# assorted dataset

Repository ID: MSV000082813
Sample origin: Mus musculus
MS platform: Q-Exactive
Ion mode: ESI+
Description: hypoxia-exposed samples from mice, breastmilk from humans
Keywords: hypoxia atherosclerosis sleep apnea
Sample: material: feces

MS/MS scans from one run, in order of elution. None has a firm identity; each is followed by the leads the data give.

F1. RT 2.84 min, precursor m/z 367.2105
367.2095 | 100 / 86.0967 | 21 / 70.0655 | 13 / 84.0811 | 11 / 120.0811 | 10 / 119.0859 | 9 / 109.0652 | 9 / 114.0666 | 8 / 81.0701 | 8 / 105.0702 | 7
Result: Low-mass fragments fit 120.0811 C8H10N+, 119.0859 C9H11+, 114.0666 C4H8N3O+, 109.0652 C7H9O+, 105.0702 C8H9+, 86.0967 C5H12N+, 84.0811 C5H10N+, 81.0701 C6H9+, 70.0655 C4H8N+. Formula candidates: C19H28N4NaO2+, score 0.08. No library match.

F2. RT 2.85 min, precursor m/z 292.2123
99.0443 | 100 (C5H7O2+ loss of C9H23NO3) / 81.0702 | 74 (C6H9+) / 120.0812 | 68 / 69.0703 | 55 (C5H9+) / 275.2011 | 55 / 95.0857 | 53 (C7H11+ loss of C7H19NO5) / 117.0550 | 46 (C5H9O3+ loss of C9H21NO2) / 86.0967 | 43 / 71.0495 | 42 (C4H7O+) / 133.1017 | 41 (C10H13+ loss of C4H17NO5)
Result: Ion formula C14H30NO5+; adduct and structure open. This scan alone may not settle the call. (p = 0.96)

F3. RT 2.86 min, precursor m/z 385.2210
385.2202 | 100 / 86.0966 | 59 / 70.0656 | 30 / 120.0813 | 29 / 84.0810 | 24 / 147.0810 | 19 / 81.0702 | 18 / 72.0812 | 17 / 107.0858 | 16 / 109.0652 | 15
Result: Low-mass fragments fit 120.0813 C8H10N+, 109.0652 C7H9O+, 107.0858 C8H11+, 86.0966 C5H12N+, 84.0810 C5H10N+, 81.0702 C6H9+, 72.0812 C4H10N+, 70.0656 C4H8N+. No formula scored well. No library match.

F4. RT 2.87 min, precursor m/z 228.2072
72.0811 | 100 (C4H10N+ loss of C8H16N2O) / 86.0967 | 89 (C5H12N+ loss of C7H14N2O) / 163.9404 | 87 / 116.0710 | 71 / 181.9512 | 65 / 147.1174 | 62 / 201.0667 | 57 / 156.1386 | 55 (C9H18NO+ loss of C3H8N2) / 81.0701 | 50 (C6H9+ loss of C6H17N3O) / 183.1499 | 48 (C10H19N2O+ loss of C2H7N)
Result: Tentative composition C12H26N3O+. The call may need more than this one scan. (p = 0.80)

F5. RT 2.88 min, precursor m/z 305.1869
180.1025 | 100 (C10H14NO2+ loss of C7H11NO) / 166.0867 | 21 (C9H12NO2+ loss of C8H13NO) / 95.0857 | 14 (C7H11+) / 181.1059 | 12 / 245.1653 | 12 (C15H21N2O+ loss of C2H4O2) / 138.0920 | 12 (C8H12NO+ loss of C9H13NO2) / 305.1862 | 10 (precursor) / 81.0701 | 9 (C6H9+) / 124.0762 | 9 (C7H10NO+ loss of C10H15NO2) / 109.1015 | 9 (C8H13+ loss of C9H12N2O3)
Result: Ion formula C17H25N2O3+; adduct and structure open. This scan alone may not settle the call. (p = 0.91)

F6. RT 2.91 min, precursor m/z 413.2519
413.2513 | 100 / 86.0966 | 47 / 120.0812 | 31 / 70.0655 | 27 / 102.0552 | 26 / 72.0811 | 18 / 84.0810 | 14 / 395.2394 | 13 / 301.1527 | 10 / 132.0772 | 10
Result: Low-mass fragments fit 120.0812 C8H10N+, 102.0552 C4H8NO2+, 86.0966 C5H12N+, 84.0810 C5H10N+, 72.0811 C4H10N+, 70.0655 C4H8N+. No formula scored well. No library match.

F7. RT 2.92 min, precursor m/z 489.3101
86.0966 | 100 (C5H12N+) / 104.0531 | 41 (C4H10NS+) / 199.1814 | 35 (C11H23N2O+) / 70.0655 | 27 (C4H8N+) / 263.1419 | 25 (C17H17N3+•) / 227.1757 | 23 (C12H23N2O2+) / 120.0812 | 17 (C8H10N+) / 229.1550 | 15 (C11H21N2O3+) / 233.1652 | 11 (C14H21N2O+) / 116.0710 | 10 (C5H10NO2+)
Result: Tentative composition C23H45N4O5S+. (p = 0.52)

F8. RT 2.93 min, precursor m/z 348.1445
295.0969 | 100 (C18H15O4+ loss of 2 H2O + NH3) / 277.2165 | 84 / 81.0701 | 64 (C6H9+) / 224.0921 | 54 (C11H14NO4+ loss of C7H8O2) / 95.0857 | 53 (C7H11+) / 135.1173 | 47 (C10H15+) / 121.1016 | 46 (C9H13+) / 107.0858 | 40 (C8H11+) / 93.0700 | 40 (C7H9+) / 109.1015 | 34 (C8H13+)
Result: Tentative composition C18H22NO6+. (p = 0.78)

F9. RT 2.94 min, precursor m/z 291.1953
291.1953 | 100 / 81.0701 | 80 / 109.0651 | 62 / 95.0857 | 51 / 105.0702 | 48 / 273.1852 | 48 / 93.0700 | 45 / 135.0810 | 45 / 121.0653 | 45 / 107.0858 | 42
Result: Losses from the precursor: H2O to 273.1852. Low-mass fragments fit 135.0810 C9H11O+, 121.0653 C8H9O+, 109.0651 C7H9O+, 107.0858 C8H11+, 105.0702 C8H9+, 95.0857 C7H11+, 93.0700 C7H9+, 81.0701 C6H9+. No formula scored well. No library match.

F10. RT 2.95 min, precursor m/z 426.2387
86.0966 | 100 (C5H12N+) / 120.0812 | 100 (C8H10N+) / 121.0652 | 66 (C8H9O+) / 220.0971 | 54 (C12H14NO3+) / 233.1651 | 53 (C14H21N2O+ loss of C10H11NO3) / 297.1271 | 40 / 149.0747 | 24 / 409.1798 | 17 / 150.0917 | 15 (C9H12NO+) / 261.1600 | 13 (C15H21N2O2+ loss of C9H11NO2)
Result: Tentatively Leu-Phe-Phe, CC(C)CC(N)C(=O)NC(Cc1ccccc1)C(=O)NC(Cc1ccccc1)C(=O)O or a related isomer (C24H31N3O4, [M+H]+). Class: Polypeptides. (p = 0.52).
Structure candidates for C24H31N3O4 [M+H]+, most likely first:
  Ile-Phe-Phe, CCC(C)C(N)C(=O)NC(Cc1ccccc1)C(=O)NC(Cc1ccccc1)C(=O)O, p=0.13
  Leu-Phe-Phe, CC(C)CC(N)C(=O)NC(Cc1ccccc1)C(=O)NC(Cc1ccccc1)C(=O)O, p=0.11
  not listed, p=0.76

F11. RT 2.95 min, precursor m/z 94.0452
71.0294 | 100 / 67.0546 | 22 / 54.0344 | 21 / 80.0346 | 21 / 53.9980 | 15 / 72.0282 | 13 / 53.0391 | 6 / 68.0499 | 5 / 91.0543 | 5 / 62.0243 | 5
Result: No formula scored well. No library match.

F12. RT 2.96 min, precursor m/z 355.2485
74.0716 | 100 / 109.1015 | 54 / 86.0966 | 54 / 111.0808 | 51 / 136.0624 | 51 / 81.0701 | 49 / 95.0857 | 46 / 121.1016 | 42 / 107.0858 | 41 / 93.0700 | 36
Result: Low-mass fragments fit 136.0624 C5H6N5+, 121.1016 C9H13+, 111.0808 C7H11O+, 109.1015 C8H13+, 107.0858 C8H11+, 95.0857 C7H11+, 93.0700 C7H9+, 86.0966 C5H12N+, 81.0701 C6H9+, 74.0716 C2H8N3+. No formula scored well. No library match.

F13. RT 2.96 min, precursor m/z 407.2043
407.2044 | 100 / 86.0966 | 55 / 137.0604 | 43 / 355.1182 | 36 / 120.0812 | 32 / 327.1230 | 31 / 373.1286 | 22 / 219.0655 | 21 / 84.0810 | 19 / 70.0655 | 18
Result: Low-mass fragments fit 137.0604 C8H9O2+, 120.0812 C8H10N+, 86.0966 C5H12N+, 84.0810 C5H10N+, 70.0655 C4H8N+. No formula scored well. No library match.

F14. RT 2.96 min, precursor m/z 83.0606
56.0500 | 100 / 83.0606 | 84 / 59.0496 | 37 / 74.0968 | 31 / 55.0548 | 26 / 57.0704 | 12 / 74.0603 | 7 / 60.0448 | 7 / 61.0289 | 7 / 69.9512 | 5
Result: Tentatively Fomepizole, Cc1cn[nH]c1 (C4H6N2, [M+H]+).

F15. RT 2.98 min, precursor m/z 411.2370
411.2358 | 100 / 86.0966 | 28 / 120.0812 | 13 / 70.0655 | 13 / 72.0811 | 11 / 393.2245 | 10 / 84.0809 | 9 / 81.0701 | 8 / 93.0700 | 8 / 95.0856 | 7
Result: Low-mass fragments fit 120.0812 C8H10N+, 95.0856 C7H11+, 93.0700 C7H9+, 86.0966 C5H12N+, 84.0809 C5H10N+, 81.0701 C6H9+, 72.0811 C4H10N+, 70.0655 C4H8N+. Formula candidates: C21H32N4NaO3+, score 0.10. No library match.
